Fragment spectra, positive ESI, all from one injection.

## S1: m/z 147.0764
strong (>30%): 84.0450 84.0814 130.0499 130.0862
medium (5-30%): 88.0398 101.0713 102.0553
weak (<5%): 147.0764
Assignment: The ion is C5H11N2O3+. Class: Carboxylic acids and derivatives. It comes off at 0.2 min.
Fragment ions: m/z 84.0450 C4H6NO+ loss of CH5NO2; m/z 88.0398 C3H6NO2+ loss of C2H5NO; m/z 101.0713 C4H9N2O+ loss of CH2O2; m/z 102.0553 C4H8NO2+ loss of CH3NO; m/z 130.0499 C5H8NO3+ loss of NH3; m/z 147.0764 C5H11N2O3+ precursor

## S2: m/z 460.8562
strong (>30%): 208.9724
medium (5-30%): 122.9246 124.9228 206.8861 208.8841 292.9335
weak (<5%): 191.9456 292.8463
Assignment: Likely inorganic or metal-containing ion. It comes off at 0.2 min.

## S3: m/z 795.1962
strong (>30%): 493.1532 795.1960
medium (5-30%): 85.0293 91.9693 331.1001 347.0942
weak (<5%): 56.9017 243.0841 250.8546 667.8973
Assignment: C33H40NaO21+; most likely C33H40O21 as [M+Na]+. No structure assigned. Class: Flavonoids. It comes off at 1.1 min.
Possible structures for C33H40O21 [M+Na]+ (probability): quercetin-3-O-glc-1-3-rham-1-6-glucoside, CC1OC(OCC2OC(Oc3c(-c4ccc(O)c(O)c4)oc4cc(O)cc(O)c4c3=O)C(O)C(O)C2O)C(O)C(OC2OC(CO)C(O)C(O)C2O)C1O: 0.12; Peruvianoside III, CC1OC(OCC2OC(Oc3c(-c4ccc(O)c(O)c4)oc4cc(O)cc(O)c4c3=O)C(OC3OC(CO)C(O)C(O)C3O)C(O)C2O)C(O)C(O)C1O: 0.07; CC1OC(OCC2OC(Oc3c(-c4ccc(O)c(O)c4)oc4cc(O)cc(O)c4c3=O)C(O)C(O)C2OC2OC(CO)C(O)C(O)C2O)C(O)C(O)C1O: 0.05; something else: 0.76
Fragment ions: m/z 85.0293 C4H5O2+; m/z 243.0841 C9H16NaO6+; m/z 331.1001 C12H20NaO9+; m/z 347.0942 C12H20NaO10+; m/z 493.1532 C18H30NaO14+; m/z 795.1960 C33H40NaO21+ precursor

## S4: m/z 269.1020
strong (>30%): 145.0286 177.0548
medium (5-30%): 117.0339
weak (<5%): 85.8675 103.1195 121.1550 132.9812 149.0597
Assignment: [M+H]+ of C13H16O6; a weak lead is 1-feruloyl-glycerol, COc1cc(C=CC(=O)OCC(O)CO)ccc1O or something close to it. Class: Cinnamic acids and derivatives. It comes off at 1.2 min.
Possible structures for C13H16O6 [M+H]+ (probability): 1-feruloyl-glycerol, COc1cc(C=CC(=O)OCC(O)CO)ccc1O: 0.42; something else: 0.58
Fragment ions: m/z 117.0339 C8H5O+ loss of C5H12O5; m/z 145.0286 C9H5O2+ loss of C4H12O4; m/z 177.0548 C10H9O3+ loss of C3H8O3

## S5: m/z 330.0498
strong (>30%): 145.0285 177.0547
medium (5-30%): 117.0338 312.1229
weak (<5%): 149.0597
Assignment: Not annotated. It comes off at 1.5 min.

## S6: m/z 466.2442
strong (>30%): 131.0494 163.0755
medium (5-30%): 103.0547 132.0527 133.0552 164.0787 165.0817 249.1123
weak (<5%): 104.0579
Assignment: Low-mass fragments fit 103.0547 C8H7+. It comes off at 1.5 min.

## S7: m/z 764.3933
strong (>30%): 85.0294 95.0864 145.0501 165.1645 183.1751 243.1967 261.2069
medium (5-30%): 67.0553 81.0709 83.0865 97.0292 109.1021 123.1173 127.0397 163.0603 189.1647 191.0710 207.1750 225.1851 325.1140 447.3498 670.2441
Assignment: Low-mass fragments fit 165.1645 C12H21+, 127.0397 C6H7O3+, 123.1173 C9H15+, 109.1021 C8H13+, 97.0292 C5H5O2+, 95.0864 C7H11+. It comes off at 1.9 min.

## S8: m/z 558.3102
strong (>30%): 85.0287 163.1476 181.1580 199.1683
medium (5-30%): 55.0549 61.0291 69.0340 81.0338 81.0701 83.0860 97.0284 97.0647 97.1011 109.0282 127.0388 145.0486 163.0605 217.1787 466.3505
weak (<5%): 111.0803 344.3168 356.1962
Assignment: C24H48NO13+; most likely C24H44O13 as [M+NH4]+. No structure assigned. It comes off at 2.0 min.
Fragment ions: m/z 55.0549 C4H7+; m/z 61.0291 C2H5O2+; m/z 69.0340 C4H5O+; m/z 81.0338 C5H5O+; m/z 81.0701 C6H9+; m/z 83.0860 C6H11+; m/z 85.0287 C4H5O2+; m/z 97.0284 C5H5O2+; m/z 97.0647 C6H9O+; m/z 97.1011 C7H13+; m/z 109.0282 C6H5O2+; m/z 111.0803 C7H11O+; m/z 127.0388 C6H7O3+; m/z 163.0605 C6H11O5+; m/z 163.1476 C12H19+; m/z 181.1580 C12H21O+; m/z 344.3168 C20H42NO3+

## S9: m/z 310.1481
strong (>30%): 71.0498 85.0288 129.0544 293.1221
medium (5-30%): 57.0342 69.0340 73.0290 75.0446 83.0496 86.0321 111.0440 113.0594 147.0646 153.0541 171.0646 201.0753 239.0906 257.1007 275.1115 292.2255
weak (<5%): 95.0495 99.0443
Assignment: Mass differences fit NH3 to 293.1221, H2O + NH3 to 275.1115. Low-mass fragments fit 85.0288 C4H5O2+, 83.0496 C5H7O+, 75.0446 C3H7O2+, 73.0290 C3H5O2+, 71.0498 C4H7O+, 69.0340 C4H5O+, 57.0342 C3H5O+. Ranked ion formulas (unconfirmed): C16H24NO3S+ 0.14. It comes off at 2.2 min.

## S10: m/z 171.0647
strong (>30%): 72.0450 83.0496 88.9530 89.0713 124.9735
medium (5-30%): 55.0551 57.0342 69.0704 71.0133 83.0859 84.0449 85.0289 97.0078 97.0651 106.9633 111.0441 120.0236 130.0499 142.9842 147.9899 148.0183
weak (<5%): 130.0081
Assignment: Tentative composition C8H11O4+. Some main peaks are unassigned, so the spectrum may be mixed. It comes off at 2.2 min.

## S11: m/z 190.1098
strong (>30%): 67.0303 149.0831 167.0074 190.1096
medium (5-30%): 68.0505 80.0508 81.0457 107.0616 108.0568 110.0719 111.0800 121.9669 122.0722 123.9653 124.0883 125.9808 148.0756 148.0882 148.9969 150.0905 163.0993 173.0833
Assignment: Mass differences fit NH3 to 173.0833, HCN to 163.0993. It comes off at 7.2 min.

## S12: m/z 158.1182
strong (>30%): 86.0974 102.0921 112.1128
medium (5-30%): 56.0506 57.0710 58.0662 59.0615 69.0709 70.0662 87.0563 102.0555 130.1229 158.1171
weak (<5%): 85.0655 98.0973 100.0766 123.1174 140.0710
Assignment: C8H16NO2+; most likely C8H15NO2 as [M+H]+. No structure assigned. A better scan would help confirm this. It comes off at 8.2 min.
Possible structures for C8H15NO2 [M+H]+ (probability): 2-(ethenylamino)-4-methylpentanoic acid, C=CNC(CC(C)C)C(=O)O: 0.10; 2-methyl-4-(2-methylpropyl)-1,3-oxazolidin-5-one, CC(C)CC1NC(C)OC1=O: 0.03; something else: 0.87
Fragment ions: m/z 56.0506 C3H6N+ loss of C5H10O2; m/z 69.0709 C5H9+ loss of C3H7NO2; m/z 70.0662 C4H8N+ loss of C4H8O2; m/z 86.0974 C5H12N+ loss of C3H4O2; m/z 102.0555 C4H8NO2+ loss of C4H8; m/z 102.0921 C5H12NO+ loss of C3H4O; m/z 112.1128 C7H14N+ loss of CH2O2; m/z 130.1229 C7H16NO+ loss of CO; m/z 158.1171 C8H16NO2+ precursor

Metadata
Organism: Solanum tuberosum
Instrument: Orbitrap
Material: tuber skin (periderm)
Extract: methanol with 1% acetic acid
Accession: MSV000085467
